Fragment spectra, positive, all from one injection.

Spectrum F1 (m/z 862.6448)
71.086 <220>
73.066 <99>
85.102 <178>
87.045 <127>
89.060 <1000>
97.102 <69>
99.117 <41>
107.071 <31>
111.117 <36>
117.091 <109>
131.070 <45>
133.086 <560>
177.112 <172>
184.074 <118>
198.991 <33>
Low-mass fragments fit 133.086 C6H13O3+, 117.091 C6H13O2+, 97.102 C7H13+, 89.060 C4H9O2+, 87.045 C4H7O2+, 85.102 C6H13+, 73.066 C4H9O+, 71.086 C5H11+. Possible markers: 133.086 (polyethylene glycol unit), 89.060 (polyethylene glycol unit). It comes off at 17.3 min.

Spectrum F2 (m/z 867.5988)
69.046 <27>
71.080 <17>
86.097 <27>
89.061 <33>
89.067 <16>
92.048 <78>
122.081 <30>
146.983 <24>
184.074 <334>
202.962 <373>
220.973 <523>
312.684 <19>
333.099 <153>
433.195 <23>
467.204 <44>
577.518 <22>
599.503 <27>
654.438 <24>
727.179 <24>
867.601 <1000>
Low-mass fragments fit 122.081 C4H12NO3+, 86.097 C5H12N+. It comes off at 17.3 min.

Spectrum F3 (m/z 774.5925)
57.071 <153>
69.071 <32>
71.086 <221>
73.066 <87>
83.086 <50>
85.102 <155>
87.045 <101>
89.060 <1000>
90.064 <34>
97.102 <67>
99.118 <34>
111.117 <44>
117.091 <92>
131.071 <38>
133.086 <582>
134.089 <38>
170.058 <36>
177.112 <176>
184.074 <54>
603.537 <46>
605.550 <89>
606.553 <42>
Low-mass fragments fit 133.086 C6H13O3+, 117.091 C6H13O2+, 97.102 C7H13+, 89.060 C4H9O2+, 87.045 C4H7O2+, 85.102 C6H13+, 73.066 C4H9O+, 71.086 C5H11+. Possible markers: 133.086 (polyethylene glycol unit), 89.060 (polyethylene glycol unit). It comes off at 17.3 min.

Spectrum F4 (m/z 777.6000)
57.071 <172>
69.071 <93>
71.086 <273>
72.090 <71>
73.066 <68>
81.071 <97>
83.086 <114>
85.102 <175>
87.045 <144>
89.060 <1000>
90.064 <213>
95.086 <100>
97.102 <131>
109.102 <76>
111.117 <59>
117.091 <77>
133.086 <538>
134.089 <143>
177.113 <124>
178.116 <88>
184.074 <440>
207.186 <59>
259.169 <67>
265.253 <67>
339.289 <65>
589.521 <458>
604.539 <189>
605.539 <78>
Low-mass fragments fit 133.086 C6H13O3+, 117.091 C6H13O2+, 111.117 C8H15+, 109.102 C8H13+, 97.102 C7H13+, 95.086 C7H11+, 89.060 C4H9O2+, 87.045 C4H7O2+, 85.102 C6H13+, 83.086 C6H11+, 81.071 C6H9+, 73.066 C4H9O+, 71.086 C5H11+, 69.071 C5H9+. Possible markers: 133.086 (polyethylene glycol unit), 89.060 (polyethylene glycol unit). It comes off at 17.4 min.

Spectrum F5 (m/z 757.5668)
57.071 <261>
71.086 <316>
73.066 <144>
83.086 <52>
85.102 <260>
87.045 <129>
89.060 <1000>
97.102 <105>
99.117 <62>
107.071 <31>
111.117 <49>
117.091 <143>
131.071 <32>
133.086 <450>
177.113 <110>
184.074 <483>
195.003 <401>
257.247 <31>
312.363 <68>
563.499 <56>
Low-mass fragments fit 133.086 C6H13O3+, 117.091 C6H13O2+, 99.117 C7H15+, 97.102 C7H13+, 89.060 C4H9O2+, 87.045 C4H7O2+, 85.102 C6H13+, 83.086 C6H11+, 73.066 C4H9O+, 71.086 C5H11+. Possible markers: 133.086 (polyethylene glycol unit), 89.060 (polyethylene glycol unit). It comes off at 17.4 min.

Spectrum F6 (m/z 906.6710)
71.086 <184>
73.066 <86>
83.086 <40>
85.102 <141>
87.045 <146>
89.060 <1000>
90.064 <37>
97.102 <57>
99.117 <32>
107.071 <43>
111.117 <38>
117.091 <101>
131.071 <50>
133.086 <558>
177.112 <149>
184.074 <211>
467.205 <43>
Low-mass fragments fit 133.086 C6H13O3+, 131.071 C6H11O3+, 117.091 C6H13O2+, 97.102 C7H13+, 89.060 C4H9O2+, 87.045 C4H7O2+, 85.102 C6H13+, 73.066 C4H9O+, 71.086 C5H11+. Possible markers: 133.086 (polyethylene glycol unit), 89.060 (polyethylene glycol unit). It comes off at 17.4 min.

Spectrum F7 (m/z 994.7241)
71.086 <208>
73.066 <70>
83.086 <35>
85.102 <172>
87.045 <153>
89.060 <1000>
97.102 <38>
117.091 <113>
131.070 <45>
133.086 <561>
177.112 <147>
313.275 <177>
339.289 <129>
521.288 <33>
Low-mass fragments fit 133.086 C6H13O3+, 117.091 C6H13O2+, 89.060 C4H9O2+, 87.045 C4H7O2+, 85.102 C6H13+, 73.066 C4H9O+, 71.086 C5H11+. Possible markers: 133.086 (polyethylene glycol unit), 89.060 (polyethylene glycol unit). It comes off at 17.4 min.

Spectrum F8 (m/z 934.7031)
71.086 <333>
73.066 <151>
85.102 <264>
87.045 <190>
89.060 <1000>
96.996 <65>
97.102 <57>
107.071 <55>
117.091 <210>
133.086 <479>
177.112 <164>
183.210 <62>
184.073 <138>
Low-mass fragments fit 133.086 C6H13O3+, 117.091 C6H13O2+, 107.071 C4H11O3+, 97.102 C7H13+, 89.060 C4H9O2+, 87.045 C4H7O2+, 85.102 C6H13+, 73.066 C4H9O+, 71.086 C5H11+. Possible markers: 133.086 (polyethylene glycol unit), 89.060 (polyethylene glycol unit). It comes off at 17.5 min.

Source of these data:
Organism: Nostoc punctiforme
Mass spectrometer: Q Exactive
Preparation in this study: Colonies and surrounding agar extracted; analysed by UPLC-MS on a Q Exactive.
Genotype: wild type
Strain: ATCC 29133 (PCC 73102)
Data set: Nostoc punctiforme ATCC 29133
